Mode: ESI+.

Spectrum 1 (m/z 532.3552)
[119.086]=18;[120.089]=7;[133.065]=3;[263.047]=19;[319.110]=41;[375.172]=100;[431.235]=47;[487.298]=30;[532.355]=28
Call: Ion formula probably C31H48NO6+. What was isolated is the M+2 isotope of that ion. tR 6.7 min.

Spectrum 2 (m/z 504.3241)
[263.047]=21 "C13H12O4P+";[319.109]=43 "C17H20O4P+ (C12H27N lost)";[375.172]=100 "C21H28O4P+ (C8H19N lost)";[431.235]=46 "C25H36O4P+ (C4H11N lost)";[487.298]=27 "C29H44O4P+ (NH3 lost)"
Call: [M+NH4]+ of C29H43O4P; best candidate, uncertain: CC(C)(C)c1cc2c(c(C(C)(C)C)c1)OP(=O)(O)Oc1c(cc(C(C)(C)C)cc1C(C)(C)C)C2. tR 6.8 min.
Structure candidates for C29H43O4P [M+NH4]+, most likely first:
- CC(C)(C)c1cc2c(c(C(C)(C)C)c1)OP(=O)(O)Oc1c(cc(C(C)(C)C)cc1C(C)(C)C)C2: 0.63
- none of these: 0.37

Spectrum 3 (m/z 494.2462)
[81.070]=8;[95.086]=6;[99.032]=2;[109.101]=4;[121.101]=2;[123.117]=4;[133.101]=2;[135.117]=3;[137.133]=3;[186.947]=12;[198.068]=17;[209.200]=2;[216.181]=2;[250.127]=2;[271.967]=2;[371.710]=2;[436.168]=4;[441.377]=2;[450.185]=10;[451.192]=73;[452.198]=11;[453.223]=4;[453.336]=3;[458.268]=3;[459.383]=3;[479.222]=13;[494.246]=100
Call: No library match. No formula scored well. Small ions: 123.117 C9H15+, 109.101 C8H13+, 95.086 C7H11+, 81.070 C6H9+. tR 6.8 min.

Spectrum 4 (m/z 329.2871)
[77.006]=4 "C2H5OS+";[81.070]=4 "C6H9+";[83.086]=10 "C6H11+";[85.101]=6 "C6H13+";[87.026]=4 "C4H7S+";[91.021]=2 "C3H7OS+";[95.085]=4 "C7H11+";[97.101]=10 "C7H13+";[101.042]=2 "C5H9S+";[105.037]=2 "C4H9OS+";[109.101]=3 "C8H13+";[111.117]=5 "C8H15+";[115.058]=1 "C6H11S+";[119.053]=1 "C5H11OS+";[123.117]=1 "C9H15+";[125.133]=1 "C9H17+";[133.068]=2 "C6H13OS+ (C14H28 lost)";[147.084]=1 "C7H15OS+ (C13H26 lost)";[161.100]=1 "C8H17OS+ (C12H24 lost)";[175.116]=1 "C9H19OS+ (C11H22 lost)";[189.131]=1 "C10H21OS+ (C10H20 lost)";[203.147]=1 "C11H23OS+ (C9H18 lost)";[217.163]=2 "C12H25OS+ (C8H16 lost)";[231.178]=1 "C13H27OS+ (C7H14 lost)";[245.194]=1 "C14H29OS+ (C6H12 lost)";[259.210]=1 "C15H31OS+ (C5H10 lost)";[311.276]=1 "C20H39S+ (H2O lost)";[329.288]=100 "C20H41OS+ (precursor)"
Call: C20H41OS+; most likely C20H40OS as [M+H]+. No structure assigned. tR 6.8 min.

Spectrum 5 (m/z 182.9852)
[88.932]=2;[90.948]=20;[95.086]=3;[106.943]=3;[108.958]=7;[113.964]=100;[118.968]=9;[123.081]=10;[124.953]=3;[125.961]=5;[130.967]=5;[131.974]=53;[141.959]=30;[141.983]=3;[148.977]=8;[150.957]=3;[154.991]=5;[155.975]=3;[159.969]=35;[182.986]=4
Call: Reads as inorganic or metal-containing ion. tR 6.8 min.

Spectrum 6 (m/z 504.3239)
[231.123]=2;[263.047]=22 "C13H12O4P+";[313.274]=23;[319.109]=42 "C17H20O4P+ (C12H27N lost)";[375.172]=100 "C21H28O4P+ (C8H19N lost)";[431.235]=41 "C25H36O4P+ (C4H11N lost)";[469.354]=3;[487.298]=26 "C29H44O4P+ (NH3 lost)"
Call: [M+NH4]+ of C29H43O4P; best candidate, uncertain: CC(C)(C)c1cc2c(c(C(C)(C)C)c1)OP(=O)(O)Oc1c(cc(C(C)(C)C)cc1C(C)(C)C)C2. tR 6.9 min.
Structure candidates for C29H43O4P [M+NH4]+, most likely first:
- CC(C)(C)c1cc2c(c(C(C)(C)C)c1)OP(=O)(O)Oc1c(cc(C(C)(C)C)cc1C(C)(C)C)C2: 0.63
- none of these: 0.37

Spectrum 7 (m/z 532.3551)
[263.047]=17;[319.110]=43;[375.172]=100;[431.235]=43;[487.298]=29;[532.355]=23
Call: Ion formula probably C31H48NO6+. What was isolated is the M+2 isotope of that ion. tR 6.9 min.

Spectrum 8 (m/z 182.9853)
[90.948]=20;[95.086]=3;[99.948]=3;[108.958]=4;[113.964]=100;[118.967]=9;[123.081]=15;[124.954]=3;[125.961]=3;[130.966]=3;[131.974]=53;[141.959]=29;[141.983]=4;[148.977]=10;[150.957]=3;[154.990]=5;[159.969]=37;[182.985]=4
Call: Reads as inorganic or metal-containing ion. tR 6.9 min.

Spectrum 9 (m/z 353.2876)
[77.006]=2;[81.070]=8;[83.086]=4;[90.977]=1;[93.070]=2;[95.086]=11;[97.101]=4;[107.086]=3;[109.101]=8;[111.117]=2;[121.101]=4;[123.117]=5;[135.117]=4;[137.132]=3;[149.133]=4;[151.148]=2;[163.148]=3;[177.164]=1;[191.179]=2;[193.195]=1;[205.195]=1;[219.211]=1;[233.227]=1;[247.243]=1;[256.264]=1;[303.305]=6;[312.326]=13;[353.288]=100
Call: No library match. No formula scored well. Small ions: 163.148 C12H19+, 151.148 C11H19+, 149.133 C11H17+, 137.132 C10H17+, 135.117 C10H15+, 123.117 C9H15+, 121.101 C9H13+, 111.117 C8H15+, 109.101 C8H13+, 107.086 C8H11+, 97.101 C7H13+, 95.086 C7H11+, 93.070 C7H9+, 83.086 C6H11+, 81.070 C6H9+. tR 7.0 min.

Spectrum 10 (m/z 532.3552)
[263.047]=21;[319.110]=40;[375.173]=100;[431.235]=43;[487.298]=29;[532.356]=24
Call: Ion formula probably C31H48NO6+. What was isolated is the M+2 isotope of that ion. tR 7.0 min.

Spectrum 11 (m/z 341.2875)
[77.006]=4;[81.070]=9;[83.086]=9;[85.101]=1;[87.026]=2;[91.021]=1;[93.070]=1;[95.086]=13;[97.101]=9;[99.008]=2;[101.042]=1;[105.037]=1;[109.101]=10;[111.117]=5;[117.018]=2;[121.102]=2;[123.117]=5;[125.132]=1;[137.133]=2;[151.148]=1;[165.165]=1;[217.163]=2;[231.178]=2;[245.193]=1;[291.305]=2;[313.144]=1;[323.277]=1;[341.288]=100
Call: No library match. Tentative formulas, best first: C21H41OS+ (92% of fragment height). Assuming C21H41OS+: fragment formulas: 323.277 C21H39S+, 291.305 C21H39+, 245.193 C14H29OS+, 231.178 C13H27OS+, 217.163 C12H25OS+, 165.165 C12H21+, 151.148 C11H19+, 137.133 C10H17+, 125.132 C9H17+, 123.117 C9H15+, 121.102 C9H13+, 111.117 C8H15+, 109.101 C8H13+, 105.037 C4H9OS+, 101.042 C5H9S+, 97.101 C7H13+, 95.086 C7H11+, 93.070 C7H9+, 91.021 C3H7OS+, 87.026 C4H7S+, 85.101 C6H13+, 83.086 C6H11+, 81.070 C6H9+, 77.006 C2H5OS+. tR 7.0 min.

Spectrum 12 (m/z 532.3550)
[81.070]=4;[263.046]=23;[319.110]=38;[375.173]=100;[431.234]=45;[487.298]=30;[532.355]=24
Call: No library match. Tentative formulas, best first: C31H51NO4P+ (90% of fragment height). Mass differences fit C2H7N to 487.298. tR 7.1 min.

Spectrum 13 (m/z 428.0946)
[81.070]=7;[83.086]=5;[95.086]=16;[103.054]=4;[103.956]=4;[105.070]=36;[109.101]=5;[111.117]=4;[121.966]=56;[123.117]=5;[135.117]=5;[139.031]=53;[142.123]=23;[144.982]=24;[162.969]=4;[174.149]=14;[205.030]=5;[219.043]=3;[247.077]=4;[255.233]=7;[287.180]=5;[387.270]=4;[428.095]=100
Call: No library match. No formula scored well. Small ions: 174.149 C9H20NO2+, 142.123 C8H16NO+, 135.117 C10H15+, 123.117 C9H15+, 111.117 C8H15+, 109.101 C8H13+, 105.070 C8H9+, 103.054 C8H7+, 95.086 C7H11+, 83.086 C6H11+, 81.070 C6H9+. tR 7.1 min.

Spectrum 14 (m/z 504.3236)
[263.047]=21 "C13H12O4P+";[319.109]=45 "C17H20O4P+ (C12H27N lost)";[375.172]=100 "C21H28O4P+ (C8H19N lost)";[431.235]=38 "C25H36O4P+ (C4H11N lost)";[487.298]=22 "C29H44O4P+ (NH3 lost)"
Call: [M+NH4]+ of C29H43O4P; best candidate, uncertain: CC(C)(C)c1cc2c(c(C(C)(C)C)c1)OP(=O)(O)Oc1c(cc(C(C)(C)C)cc1C(C)(C)C)C2. tR 7.1 min.
Structure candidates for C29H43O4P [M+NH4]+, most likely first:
- CC(C)(C)c1cc2c(c(C(C)(C)C)c1)OP(=O)(O)Oc1c(cc(C(C)(C)C)cc1C(C)(C)C)C2: 0.63
- none of these: 0.37

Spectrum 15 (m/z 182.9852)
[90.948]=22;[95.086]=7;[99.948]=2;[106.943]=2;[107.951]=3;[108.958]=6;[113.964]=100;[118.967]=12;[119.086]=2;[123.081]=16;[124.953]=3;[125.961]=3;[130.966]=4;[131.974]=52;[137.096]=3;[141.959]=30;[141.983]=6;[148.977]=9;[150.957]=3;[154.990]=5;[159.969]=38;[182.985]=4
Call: Reads as inorganic or metal-containing ion. tR 7.2 min.

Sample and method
Organism or sample type: Homo sapiens
Mass spectrometer: Q Exactive
Material: tooth powder
Extract: methanol-water (1:1)
Clinical group: no disease reported
Method: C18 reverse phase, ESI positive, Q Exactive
Title: phase2 1000 teeth
Keywords: Teeth, Stains
Accession: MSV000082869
